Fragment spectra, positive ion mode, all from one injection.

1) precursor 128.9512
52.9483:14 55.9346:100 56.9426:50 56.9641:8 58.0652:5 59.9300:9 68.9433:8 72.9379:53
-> Likely inorganic or metal-containing ion.

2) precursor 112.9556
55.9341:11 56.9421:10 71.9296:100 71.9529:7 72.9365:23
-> Likely inorganic or metal-containing ion.

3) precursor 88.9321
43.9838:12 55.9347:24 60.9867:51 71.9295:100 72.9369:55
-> Likely inorganic or metal-containing ion.

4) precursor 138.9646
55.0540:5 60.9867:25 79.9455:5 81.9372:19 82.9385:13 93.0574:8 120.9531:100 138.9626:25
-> Likely inorganic or metal-containing ion.

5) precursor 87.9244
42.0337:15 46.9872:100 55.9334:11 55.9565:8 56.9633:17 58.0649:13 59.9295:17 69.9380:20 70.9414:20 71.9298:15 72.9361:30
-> Likely inorganic or metal-containing ion.

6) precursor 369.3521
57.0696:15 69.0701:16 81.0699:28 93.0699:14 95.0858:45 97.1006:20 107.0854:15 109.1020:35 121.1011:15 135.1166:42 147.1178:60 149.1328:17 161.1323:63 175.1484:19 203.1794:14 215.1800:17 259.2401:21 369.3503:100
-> Tentatively 5-beta-cholestan-3-beta,6-beta-diol, CC(C)CCCC(C)C1CCC2C3CC(O)C4CC(O)CCC4(C)C3CCC12C or a related isomer (C27H48O2, [M+H-2H2O]+).
Fragment ions: 369.3503 C27H45+ precursor | 215.1800 C16H23+ | 203.1794 C15H23+ | 175.1484 C13H19+ | 161.1323 C12H17+ | 149.1328 C11H17+ | 135.1166 C10H15+ | 121.1011 C9H13+ | 109.1020 C8H13+ | 107.0854 C8H11+ | 97.1006 C7H13+ | 95.0858 C7H11+ | 93.0699 C7H9+ | 81.0699 C6H9+ | 69.0701 C5H9+ | 57.0696 C4H9+
Candidates, with the chance of each: Cholesterol, CC(C)CCCC(C)C1CCC2C3CC=C4CC(O)CCC4(C)C3CCC12C as [M+H-H2O]+ 0.30 | 5-beta-cholestan-3-beta,6-beta-diol, CC(C)CCCC(C)C1CCC2C3CC(O)C4CC(O)CCC4(C)C3CCC12C as [M+H-2H2O]+ 0.05 | other 0.65

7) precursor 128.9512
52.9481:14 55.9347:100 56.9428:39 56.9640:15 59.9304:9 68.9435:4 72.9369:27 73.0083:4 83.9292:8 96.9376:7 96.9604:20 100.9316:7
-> Likely inorganic or metal-containing ion.

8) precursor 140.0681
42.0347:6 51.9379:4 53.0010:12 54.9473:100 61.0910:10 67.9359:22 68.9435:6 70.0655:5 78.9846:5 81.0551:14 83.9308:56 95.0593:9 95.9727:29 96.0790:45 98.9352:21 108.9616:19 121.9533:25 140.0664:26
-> Best ion formula, uncertain: C5H11NNaO2+. The call may need more than this one scan. Much of the strong signal is not assigned to this ion.

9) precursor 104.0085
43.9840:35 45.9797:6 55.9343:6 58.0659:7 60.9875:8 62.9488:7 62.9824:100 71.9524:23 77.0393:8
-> Likely inorganic or metal-containing ion.

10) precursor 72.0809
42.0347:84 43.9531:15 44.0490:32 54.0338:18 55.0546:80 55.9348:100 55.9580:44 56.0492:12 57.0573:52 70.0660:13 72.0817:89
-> Best ion formula, uncertain: C4H10N+. The call may need more than this one scan.
Fragment ions: 72.0817 C4H10N+ precursor | 56.0492 C3H6N+ loss of CH4 | 55.0546 C4H7+ loss of NH3 | 44.0490 C2H6N+ loss of C2H4 | 42.0347 C2H4N+ loss of C2H6

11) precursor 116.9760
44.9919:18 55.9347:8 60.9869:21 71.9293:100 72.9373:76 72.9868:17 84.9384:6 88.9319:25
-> Likely inorganic or metal-containing ion.

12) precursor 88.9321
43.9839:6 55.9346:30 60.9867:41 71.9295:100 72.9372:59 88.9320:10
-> Likely inorganic or metal-containing ion.

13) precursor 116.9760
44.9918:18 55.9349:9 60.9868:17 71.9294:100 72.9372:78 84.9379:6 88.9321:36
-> Likely inorganic or metal-containing ion.

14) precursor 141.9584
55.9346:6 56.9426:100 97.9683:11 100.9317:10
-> Likely inorganic or metal-containing ion.

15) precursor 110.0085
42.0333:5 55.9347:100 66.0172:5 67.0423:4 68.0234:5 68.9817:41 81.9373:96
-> Likely inorganic or metal-containing ion.

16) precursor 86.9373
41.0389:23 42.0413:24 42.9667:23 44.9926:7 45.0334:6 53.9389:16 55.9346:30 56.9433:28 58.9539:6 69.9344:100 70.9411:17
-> Formula: undetermined. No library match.

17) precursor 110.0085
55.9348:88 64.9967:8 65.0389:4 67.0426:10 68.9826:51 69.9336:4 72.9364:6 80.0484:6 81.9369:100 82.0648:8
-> Likely inorganic or metal-containing ion.

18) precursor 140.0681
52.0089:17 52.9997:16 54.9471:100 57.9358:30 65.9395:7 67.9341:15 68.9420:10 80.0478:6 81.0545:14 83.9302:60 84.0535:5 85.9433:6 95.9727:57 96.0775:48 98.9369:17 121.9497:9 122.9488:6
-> Best ion formula, uncertain: C5H11NNaO2+. The call may need more than this one scan. Much of the strong signal is not assigned to this ion.

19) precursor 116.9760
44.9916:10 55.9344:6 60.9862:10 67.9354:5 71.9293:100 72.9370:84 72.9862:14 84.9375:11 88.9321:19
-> Likely inorganic or metal-containing ion.

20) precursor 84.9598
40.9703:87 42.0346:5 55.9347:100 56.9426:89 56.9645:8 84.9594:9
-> Likely inorganic or metal-containing ion.

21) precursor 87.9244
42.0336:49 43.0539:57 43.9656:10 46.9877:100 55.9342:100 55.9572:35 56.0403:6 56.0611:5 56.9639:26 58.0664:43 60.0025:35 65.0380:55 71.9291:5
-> Likely inorganic or metal-containing ion.

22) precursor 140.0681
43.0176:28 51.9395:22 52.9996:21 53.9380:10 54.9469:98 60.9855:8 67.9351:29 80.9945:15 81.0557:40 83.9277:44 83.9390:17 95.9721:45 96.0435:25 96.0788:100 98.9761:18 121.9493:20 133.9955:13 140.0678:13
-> Best ion formula, uncertain: C5H11NNaO2+. The call may need more than this one scan. Much of the strong signal is not assigned to this ion.

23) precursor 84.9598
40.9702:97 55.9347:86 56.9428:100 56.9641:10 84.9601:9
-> Likely inorganic or metal-containing ion.

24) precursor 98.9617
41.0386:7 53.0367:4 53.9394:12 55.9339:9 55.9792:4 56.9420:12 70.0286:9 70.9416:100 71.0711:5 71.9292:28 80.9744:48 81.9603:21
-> Likely inorganic or metal-containing ion.

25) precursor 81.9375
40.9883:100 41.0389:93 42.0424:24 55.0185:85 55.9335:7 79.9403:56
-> Formula: undetermined. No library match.

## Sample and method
Organism or sample type: Homo sapiens
MS platform: 6545 Q-TOF LC/MS
Dose: 10 uL injection
Title: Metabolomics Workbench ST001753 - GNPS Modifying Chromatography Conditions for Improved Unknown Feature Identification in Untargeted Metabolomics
Keywords: GNPS
